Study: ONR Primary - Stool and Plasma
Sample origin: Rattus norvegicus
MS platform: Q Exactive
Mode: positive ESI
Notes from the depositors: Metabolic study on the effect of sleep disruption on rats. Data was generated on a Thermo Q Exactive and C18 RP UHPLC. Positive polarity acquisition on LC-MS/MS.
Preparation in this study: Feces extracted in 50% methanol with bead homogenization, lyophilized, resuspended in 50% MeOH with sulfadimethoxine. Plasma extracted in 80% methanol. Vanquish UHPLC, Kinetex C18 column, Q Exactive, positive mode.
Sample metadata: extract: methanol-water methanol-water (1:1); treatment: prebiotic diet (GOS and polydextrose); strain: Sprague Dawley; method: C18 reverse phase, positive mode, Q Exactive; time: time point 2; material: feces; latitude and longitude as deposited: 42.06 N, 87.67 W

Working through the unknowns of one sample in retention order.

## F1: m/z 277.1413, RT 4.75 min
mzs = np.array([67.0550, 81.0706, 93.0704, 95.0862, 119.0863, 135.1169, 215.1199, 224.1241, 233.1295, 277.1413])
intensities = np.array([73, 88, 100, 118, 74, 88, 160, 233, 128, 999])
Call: Ion C14H22NaO4+, likely [M+Na]+ of C14H22O4; structure open. A better scan would help confirm this.
Peaks: 67.0550 C5H7+; 81.0706 C6H9+ (C8H13NaO4 lost); 93.0704 C7H9+ (C7H13NaO4 lost); 95.0862 C7H11+ (C7H11NaO4 lost); 119.0863 C9H11+ (C5H11NaO4 lost); 135.1169 C10H15+ (C4H7NaO4 lost); 277.1413 C14H22NaO4+ precursor

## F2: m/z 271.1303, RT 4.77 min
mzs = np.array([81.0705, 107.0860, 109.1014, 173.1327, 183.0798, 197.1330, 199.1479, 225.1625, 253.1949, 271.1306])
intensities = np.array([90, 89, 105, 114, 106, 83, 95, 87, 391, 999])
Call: Ion formula probably C15H20NaO3+.
Peaks: 81.0705 C6H9+ (C9H11NaO3 lost); 107.0860 C8H11+ (C7H9NaO3 lost); 109.1014 C8H13+ (C7H7NaO3 lost); 173.1327 C13H17+ (C2H3NaO3 lost); 197.1330 C15H17+ (H3NaO3 lost); 271.1306 C15H20NaO3+ precursor

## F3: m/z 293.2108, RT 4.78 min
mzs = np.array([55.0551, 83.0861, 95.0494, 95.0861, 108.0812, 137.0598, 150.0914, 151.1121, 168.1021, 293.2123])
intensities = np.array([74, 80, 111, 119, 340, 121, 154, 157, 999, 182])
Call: Ion formula C18H29O3+; adduct and structure open. Much of the strong signal is not assigned to this ion.

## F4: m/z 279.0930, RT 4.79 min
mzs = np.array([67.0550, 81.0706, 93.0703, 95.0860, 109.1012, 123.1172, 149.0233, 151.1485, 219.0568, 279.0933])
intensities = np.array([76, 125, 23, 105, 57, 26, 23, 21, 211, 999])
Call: Ion formula C18H16OP+; adduct and structure open.

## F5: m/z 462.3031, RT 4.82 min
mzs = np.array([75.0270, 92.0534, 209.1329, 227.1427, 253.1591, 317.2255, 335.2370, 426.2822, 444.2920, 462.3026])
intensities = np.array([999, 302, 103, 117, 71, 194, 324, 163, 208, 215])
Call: [M+H-H2O]+ of C27H45NO4S; best candidate, uncertain: CSCCNC(=O)CCC(C)C1CCC2C3C(=O)CC4CC(O)CCC4(C)C3CC(O)C12C.
Peaks: 75.0270 C3H7S+; 92.0534 C3H10NS+; 209.1329 C16H17+; 227.1427 C16H19O+; 253.1591 C18H21O+; 335.2370 C24H31O+ (C3H13NO2S lost); 426.2822 C27H40NOS+ (2 H2O lost); 462.3026 C27H44NO3S+ precursor
Candidates for C27H45NO4S [M+H-H2O]+, with the chance of each: 0.56 CSCCNC(=O)CCC(C)C1CCC2C3C(=O)CC4CC(O)CCC4(C)C3CC(O)C12C; 0.44 something else

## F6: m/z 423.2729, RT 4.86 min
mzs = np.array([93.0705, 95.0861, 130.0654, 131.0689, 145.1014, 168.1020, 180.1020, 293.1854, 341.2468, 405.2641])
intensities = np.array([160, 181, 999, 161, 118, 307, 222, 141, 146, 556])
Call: Ion formula C24H39O6+; adduct and structure open. A better scan would help confirm this. Much of the strong signal is not assigned to this ion.

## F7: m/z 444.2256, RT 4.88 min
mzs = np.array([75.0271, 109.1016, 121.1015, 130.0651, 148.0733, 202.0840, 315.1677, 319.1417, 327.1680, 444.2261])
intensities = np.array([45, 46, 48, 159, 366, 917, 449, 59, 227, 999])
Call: Ion formula probably C25H31N3NaO3+.
Peaks: 109.1016 C8H13+; 121.1015 C9H13+; 130.0651 C9H8N+; 148.0733 C7H11NNaO+; 202.0840 C10H13NNaO2+; 315.1677 C16H24N2NaO3+ (C9H7N lost); 319.1417 C18H20N2NaO2+ (C7H11NO lost); 327.1680 C17H24N2NaO3+ (C8H7N lost); 444.2261 C25H31N3NaO3+ precursor

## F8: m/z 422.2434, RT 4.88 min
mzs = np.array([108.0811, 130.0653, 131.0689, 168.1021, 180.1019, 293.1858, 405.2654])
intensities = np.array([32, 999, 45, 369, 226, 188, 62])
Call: Ion C25H32N3O3+, likely [M+H]+ of C25H31N3O3; structure open.
Peaks: 130.0653 C9H8N+; 168.1021 C9H14NO2+; 180.1019 C10H14NO2+; 293.1858 C16H25N2O3+ (C9H7N lost)

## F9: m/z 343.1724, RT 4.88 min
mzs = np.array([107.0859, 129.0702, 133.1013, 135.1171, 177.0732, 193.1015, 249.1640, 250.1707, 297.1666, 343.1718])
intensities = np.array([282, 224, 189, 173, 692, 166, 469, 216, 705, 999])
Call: Ion formula probably C21H27O2S+.
Peaks: 107.0859 C8H11+; 129.0702 C10H9+; 133.1013 C10H13+; 135.1171 C10H15+; 177.0732 C11H13S+ (C10H14O2 lost); 193.1015 C15H13+ (C6H14O2S lost); 249.1640 C19H21+ (C2H6O2S lost); 343.1718 C21H27O2S+ precursor

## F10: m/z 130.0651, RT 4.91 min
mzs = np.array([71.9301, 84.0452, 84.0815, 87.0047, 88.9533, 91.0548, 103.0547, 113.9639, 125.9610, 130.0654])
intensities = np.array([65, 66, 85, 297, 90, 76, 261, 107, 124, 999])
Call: Ion formula probably C9H8N+. May be an in-source fragment.

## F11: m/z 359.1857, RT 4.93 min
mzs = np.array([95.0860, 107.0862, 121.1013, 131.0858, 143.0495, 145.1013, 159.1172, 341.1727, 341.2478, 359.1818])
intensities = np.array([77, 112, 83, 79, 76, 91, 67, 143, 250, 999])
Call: Low-mass fragments fit 159.1172 C12H15+, 145.1013 C11H13+, 131.0858 C10H11+, 121.1013 C9H13+, 107.0862 C8H11+, 95.0860 C7H11+.

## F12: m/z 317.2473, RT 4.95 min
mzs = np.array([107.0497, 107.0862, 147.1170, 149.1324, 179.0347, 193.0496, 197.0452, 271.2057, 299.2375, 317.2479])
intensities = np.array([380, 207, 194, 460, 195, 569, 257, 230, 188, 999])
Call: Ion formula C21H33O2+; adduct and structure open.
Peaks: 107.0497 C7H7O+; 107.0862 C8H11+; 147.1170 C11H15+ (C10H18O2 lost); 149.1324 C11H17+ (C10H16O2 lost); 271.2057 C19H27O+ (C2H6O lost); 299.2375 C21H31O+ (H2O lost); 317.2479 C21H33O2+ precursor
Candidates, with the chance of each: 0.14 5beta-pregnan-3,20-dione, CC(=O)C1CCC2C3CCC4CC(=O)CCC4(C)C3CCC12C as [M+H]+; 0.03 CC(=O)C1(O)CCC2C3CCC4CC(O)CCC4(C)C3CCC21C as [M+H-H2O]+; 0.03 CC12CCCCC1CCC1C2CCC2(C)C1CCC21CC(=O)O1 as [M+H]+; 0.80 something else

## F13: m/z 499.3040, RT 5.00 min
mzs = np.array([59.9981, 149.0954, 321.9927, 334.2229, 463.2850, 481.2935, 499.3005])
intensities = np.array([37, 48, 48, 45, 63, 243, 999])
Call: Neutral losses: H2O to 481.2935, 2 H2O to 463.2850.

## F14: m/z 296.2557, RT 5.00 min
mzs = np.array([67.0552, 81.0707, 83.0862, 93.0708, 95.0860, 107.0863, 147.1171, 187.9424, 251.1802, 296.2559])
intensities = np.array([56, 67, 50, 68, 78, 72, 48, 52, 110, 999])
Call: Ion formula probably C16H35NNaO2+. Another ion of the same compound would help confirm this.
Peaks: 67.0552 C5H7+; 81.0707 C6H9+; 83.0862 C6H11+; 93.0708 C7H9+; 95.0860 C7H11+; 107.0863 C8H11+ (C8H24NNaO2 lost); 296.2559 C16H35NNaO2+ precursor

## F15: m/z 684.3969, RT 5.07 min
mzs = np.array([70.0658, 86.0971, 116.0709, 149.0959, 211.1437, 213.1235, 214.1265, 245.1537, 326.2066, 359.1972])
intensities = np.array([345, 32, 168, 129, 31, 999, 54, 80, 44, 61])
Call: Low-mass fragments fit 116.0709 C5H10NO2+, 70.0658 C4H8N+. Often a marker: 70.0658 (proline immonium); isomers are possible.

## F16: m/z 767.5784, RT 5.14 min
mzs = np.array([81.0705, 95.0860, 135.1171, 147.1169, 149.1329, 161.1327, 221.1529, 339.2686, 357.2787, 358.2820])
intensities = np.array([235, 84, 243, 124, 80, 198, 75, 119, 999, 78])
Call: [M+H]+ of C48H78O7; a weak lead is CC(CCC(=O)OC1CCC2(C)C(CCC3C2CC(O)C2(C)C(C(C)CCC(=O)O)CCC32)C1)C1CCC2C3CCC4CC(O)CCC4(C)C3CC(O)C12C or something close to it.
Peaks: 81.0705 C6H9+; 95.0860 C7H11+; 135.1171 C10H15+; 147.1169 C11H15+; 149.1329 C11H17+; 161.1327 C12H17+; 339.2686 C24H35O+; 357.2787 C24H37O2+

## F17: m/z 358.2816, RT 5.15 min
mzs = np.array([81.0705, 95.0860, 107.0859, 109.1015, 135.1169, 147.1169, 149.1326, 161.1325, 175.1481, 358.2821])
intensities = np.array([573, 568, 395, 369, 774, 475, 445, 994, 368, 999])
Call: Low-mass fragments fit 161.1325 C12H17+, 149.1326 C11H17+, 147.1169 C11H15+, 135.1169 C10H15+, 109.1015 C8H13+, 107.0859 C8H11+, 95.0860 C7H11+, 81.0705 C6H9+.

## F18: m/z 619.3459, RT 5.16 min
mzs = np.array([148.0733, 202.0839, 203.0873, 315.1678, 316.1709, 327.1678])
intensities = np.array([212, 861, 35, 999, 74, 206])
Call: [M+Na]+ of C33H48N4O6, probably Stercobilinogen, CCC1C(=O)NC(Cc2[nH]c(Cc3[nH]c(CC4NC(=O)C(C)C4CC)c(C)c3CCC(=O)O)c(CCC(=O)O)c2C)C1C.
Peaks: 148.0733 C7H11NNaO+; 202.0839 C10H13NNaO2+
Candidates for C33H48N4O6 [M+Na]+, with the chance of each: 0.77 Stercobilinogen, CCC1C(=O)NC(Cc2[nH]c(Cc3[nH]c(CC4NC(=O)C(C)C4CC)c(C)c3CCC(=O)O)c(CCC(=O)O)c2C)C1C; 0.23 something else

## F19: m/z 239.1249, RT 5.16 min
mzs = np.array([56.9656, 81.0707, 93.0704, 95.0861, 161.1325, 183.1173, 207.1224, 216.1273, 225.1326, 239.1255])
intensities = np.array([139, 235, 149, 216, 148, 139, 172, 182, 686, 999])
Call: Ion formula probably C11H20NaO4+. The call may need more than this one scan.

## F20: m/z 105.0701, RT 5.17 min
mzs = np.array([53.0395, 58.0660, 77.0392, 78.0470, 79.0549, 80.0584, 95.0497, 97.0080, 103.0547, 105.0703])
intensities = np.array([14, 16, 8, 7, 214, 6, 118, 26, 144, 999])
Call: Ion formula C8H9+; adduct and structure open.

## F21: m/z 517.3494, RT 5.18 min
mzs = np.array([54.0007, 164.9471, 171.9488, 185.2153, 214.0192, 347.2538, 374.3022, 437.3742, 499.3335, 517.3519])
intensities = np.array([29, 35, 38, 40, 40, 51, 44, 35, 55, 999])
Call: Ion formula probably C29H50NaO6+. A better scan would help confirm this.

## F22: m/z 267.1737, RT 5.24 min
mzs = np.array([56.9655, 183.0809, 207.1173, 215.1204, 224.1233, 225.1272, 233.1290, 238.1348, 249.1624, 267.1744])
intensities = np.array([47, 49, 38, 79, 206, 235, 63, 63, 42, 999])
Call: Neutral losses: C3H6 to 225.1272.

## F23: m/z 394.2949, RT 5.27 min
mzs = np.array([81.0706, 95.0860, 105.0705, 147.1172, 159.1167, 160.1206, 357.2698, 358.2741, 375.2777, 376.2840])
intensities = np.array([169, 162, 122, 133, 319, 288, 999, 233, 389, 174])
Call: Ion formula probably C23H40NO4+. Another ion of the same compound would help confirm this.

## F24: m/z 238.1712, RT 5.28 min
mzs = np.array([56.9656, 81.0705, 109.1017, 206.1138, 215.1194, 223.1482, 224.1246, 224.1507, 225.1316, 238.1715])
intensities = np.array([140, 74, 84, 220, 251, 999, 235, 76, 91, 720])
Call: No confident match or formula.

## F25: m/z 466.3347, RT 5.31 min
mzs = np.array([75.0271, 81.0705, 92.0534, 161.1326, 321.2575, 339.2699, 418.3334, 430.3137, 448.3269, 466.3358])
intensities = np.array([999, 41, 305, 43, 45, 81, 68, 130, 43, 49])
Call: [M+H]+ of C27H47NO3S; a weak lead is CSCCNC(=O)CCC(C)C1CCC2C3CCC4CC(O)CCC4(C)C3CC(O)C12C or something close to it.
Peaks: 75.0271 C3H7S+; 81.0705 C6H9+; 92.0534 C3H10NS+; 161.1326 C12H17+; 321.2575 C24H33+ (C3H15NO3S lost); 339.2699 C24H35O+ (C3H13NO2S lost); 418.3334 C26H44NO3+ (CH4S lost); 430.3137 C27H44NOS+ (2 H2O lost); 448.3269 C27H46NO2S+ (H2O lost); 466.3358 C27H48NO3S+ precursor
Candidates for C27H47NO3S [M+H]+, with the chance of each: 0.31 CSCCNC(=O)CCC(C)C1CCC2C3CCC4CC(O)CCC4(C)C3CC(O)C12C; 0.19 CSCCNC(=O)CCC(C)C1CCC2C3C(O)CC4CC(O)CCC4(C)C3CCC12C; 0.50 something else

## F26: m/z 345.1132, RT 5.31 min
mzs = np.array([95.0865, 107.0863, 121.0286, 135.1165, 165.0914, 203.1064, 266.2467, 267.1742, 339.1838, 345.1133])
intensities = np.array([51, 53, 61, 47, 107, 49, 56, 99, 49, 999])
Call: [M+H]+ of C16H22Cl2N2O2; best candidate, uncertain: CC1(C(=O)NNC(=O)C23CC4CC(CC(C4)C2)C3)CC1(Cl)Cl.
Peaks: 95.0865 C7H11+; 107.0863 C8H11+; 121.0286 C7H5O2+; 135.1165 C10H15+; 165.0914 C10H13O2+ (C6H10Cl2N2 lost); 203.1064 C13H15O2+ (C3H8Cl2N2 lost); 345.1133 C16H23Cl2N2O2+ precursor
Candidates for C16H22Cl2N2O2 [M+H]+, with the chance of each: 0.59 CC1(C(=O)NNC(=O)C23CC4CC(CC(C4)C2)C3)CC1(Cl)Cl; 0.41 something else

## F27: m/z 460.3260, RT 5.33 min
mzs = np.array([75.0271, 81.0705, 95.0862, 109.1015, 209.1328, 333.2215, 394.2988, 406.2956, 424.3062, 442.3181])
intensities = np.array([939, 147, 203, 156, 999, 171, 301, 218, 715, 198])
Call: Ion formula C24H46NO7+; adduct and structure open. A better scan would help confirm this.
Peaks: 81.0705 C6H9+; 95.0862 C7H11+; 109.1015 C8H13+; 209.1328 C16H17+; 406.2956 C24H40NO4+ (3 H2O lost); 424.3062 C24H42NO5+ (2 H2O lost); 442.3181 C24H44NO6+ (H2O lost)

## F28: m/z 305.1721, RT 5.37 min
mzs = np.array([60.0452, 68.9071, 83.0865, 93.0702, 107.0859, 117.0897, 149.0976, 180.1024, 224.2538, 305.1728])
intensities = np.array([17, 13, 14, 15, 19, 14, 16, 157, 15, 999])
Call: Ion formula probably C16H26NaO4+. Another ion of the same compound would help confirm this.

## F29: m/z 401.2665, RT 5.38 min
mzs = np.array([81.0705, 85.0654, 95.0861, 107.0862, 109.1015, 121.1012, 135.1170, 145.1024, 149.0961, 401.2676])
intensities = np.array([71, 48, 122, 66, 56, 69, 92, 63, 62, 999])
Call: Formula candidates: C23H38NaO4+ (score 0.38, explains 78%). Low-mass fragments fit 149.0961 C10H13O+, 135.1170 C10H15+, 121.1012 C9H13+, 109.1015 C8H13+, 107.0862 C8H11+, 95.0861 C7H11+, 85.0654 C5H9O+, 81.0705 C6H9+.

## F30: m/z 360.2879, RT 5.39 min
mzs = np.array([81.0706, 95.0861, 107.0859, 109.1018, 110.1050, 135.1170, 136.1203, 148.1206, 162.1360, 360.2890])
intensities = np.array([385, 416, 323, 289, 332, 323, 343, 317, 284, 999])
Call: Low-mass fragments fit 135.1170 C10H15+, 109.1018 C8H13+, 107.0859 C8H11+, 95.0861 C7H11+, 81.0706 C6H9+.
